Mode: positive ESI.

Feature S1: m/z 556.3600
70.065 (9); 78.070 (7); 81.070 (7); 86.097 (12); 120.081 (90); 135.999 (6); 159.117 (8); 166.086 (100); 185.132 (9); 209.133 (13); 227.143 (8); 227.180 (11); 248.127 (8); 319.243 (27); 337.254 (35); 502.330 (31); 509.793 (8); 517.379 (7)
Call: Mass differences fit 3 H2O to 502.330. [M+H]+ of C33H49NO6; best candidate, uncertain: Phe-CA, CC(CCC(=O)NC(Cc1ccccc1)C(=O)O)C1CCC2C3C(O)CC4CC(O)CCC4(C)C3CC(O)C12C. Confidence 0.52. RT = 315 s.
Possible structures for C33H49NO6 [M+H]+ (probability): 0.52 Phe-CA, CC(CCC(=O)NC(Cc1ccccc1)C(=O)O)C1CCC2C3C(O)CC4CC(O)CCC4(C)C3CC(O)C12C; 0.48 not listed

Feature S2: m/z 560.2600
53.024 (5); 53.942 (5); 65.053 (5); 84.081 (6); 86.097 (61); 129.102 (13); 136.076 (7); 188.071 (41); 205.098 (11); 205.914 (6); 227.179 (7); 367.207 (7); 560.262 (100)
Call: Low-mass fragments fit 136.076 C8H10NO+, 86.097 C5H12N+, 84.081 C5H10N+. Ranked ion formulas (unconfirmed): C28H38N3O9+ (78% of fragment height). RT = 312 s

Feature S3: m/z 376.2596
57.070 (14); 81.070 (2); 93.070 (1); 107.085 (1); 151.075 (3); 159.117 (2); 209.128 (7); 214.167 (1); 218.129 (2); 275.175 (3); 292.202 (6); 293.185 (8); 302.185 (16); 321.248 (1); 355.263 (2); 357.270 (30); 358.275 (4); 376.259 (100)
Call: Ion formula probably C21H34N3O3+. Confidence 0.81. RT = 313 s

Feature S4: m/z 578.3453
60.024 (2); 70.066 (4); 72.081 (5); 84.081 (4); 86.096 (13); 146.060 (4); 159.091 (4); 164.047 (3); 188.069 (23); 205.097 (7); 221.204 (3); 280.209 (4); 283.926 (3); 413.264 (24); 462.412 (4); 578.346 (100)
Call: [M+Na]+ of C33H49NO6; probably Phe-CA, CC(CCC(=O)NC(Cc1ccccc1)C(=O)O)C1CCC2C3C(O)CC4CC(O)CCC4(C)C3CC(O)C12C or a near isomer. Confidence 0.77. RT = 314 s

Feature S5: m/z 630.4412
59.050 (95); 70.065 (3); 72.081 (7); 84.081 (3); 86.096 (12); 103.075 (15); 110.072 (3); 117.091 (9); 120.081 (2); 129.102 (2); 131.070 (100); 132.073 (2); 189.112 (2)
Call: Ion formula probably C30H64NO12+. Confidence 0.57. RT = 313 s.
Possible structures for C30H60O12 [M+NH4]+ (probability): 0.07 CC(O)COC(C)COC(C)COC(C)COC(C)COC(C)COC(C)COC(C)COC(C)COC(C)C(=O)O (in silico); 0.04 CC(O)COC(C)COC(C)COC(C)COC(C)COC(C)COC(C)COC(C)COC(C)COCCC(=O)O; 0.89 not listed

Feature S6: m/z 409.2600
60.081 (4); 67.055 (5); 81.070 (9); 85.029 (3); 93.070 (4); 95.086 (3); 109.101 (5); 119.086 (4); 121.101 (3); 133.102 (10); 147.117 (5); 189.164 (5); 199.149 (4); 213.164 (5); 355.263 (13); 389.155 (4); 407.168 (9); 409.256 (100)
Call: Low-mass fragments fit 147.117 C11H15+, 133.102 C10H13+, 119.086 C9H11+, 109.101 C8H13+, 93.070 C7H9+, 81.070 C6H9+, 67.055 C5H7+, 60.081 C3H10N+. RT = 316 s

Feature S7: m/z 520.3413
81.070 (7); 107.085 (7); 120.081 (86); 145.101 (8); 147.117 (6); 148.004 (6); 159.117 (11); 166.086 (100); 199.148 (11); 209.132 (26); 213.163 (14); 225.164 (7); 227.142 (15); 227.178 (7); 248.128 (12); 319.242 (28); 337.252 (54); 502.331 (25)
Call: Mass differences fit H2O to 502.331. Likely Phe-CA, CC(CCC(=O)NC(Cc1ccccc1)C(=O)O)C1CCC2C3C(O)CC4CC(O)CCC4(C)C3CC(O)C12C (C33H49NO6, [M+H-2H2O]+). Likely class: Steroids and steroid derivatives. Confidence 0.86. RT = 314 s.
Possible structures for C33H49NO6 [M+H-2H2O]+ (probability): 0.86 Phe-CA, CC(CCC(=O)NC(Cc1ccccc1)C(=O)O)C1CCC2C3C(O)CC4CC(O)CCC4(C)C3CC(O)C12C; 0.14 not listed

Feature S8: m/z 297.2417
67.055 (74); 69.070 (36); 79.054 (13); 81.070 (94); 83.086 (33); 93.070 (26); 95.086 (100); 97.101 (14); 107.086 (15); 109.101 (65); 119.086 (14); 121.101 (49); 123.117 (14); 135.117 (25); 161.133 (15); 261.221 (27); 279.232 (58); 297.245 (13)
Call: Mass differences fit H2O to 279.232, 2 H2O to 261.221. A weak lead: FA 18:1;O2, C18H34O4, [M+H-H2O]+. Confidence 0.55. RT = 313 s

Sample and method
Organism: Mus musculus
Mass spectrometer: Q Exactive
Preparation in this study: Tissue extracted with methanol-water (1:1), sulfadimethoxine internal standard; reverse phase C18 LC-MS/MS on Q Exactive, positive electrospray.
Extract: methanol-water (1:1)
Material: jejunum
Method: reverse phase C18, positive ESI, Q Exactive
Dataset: ABX 3D Mouse Plates 1-16
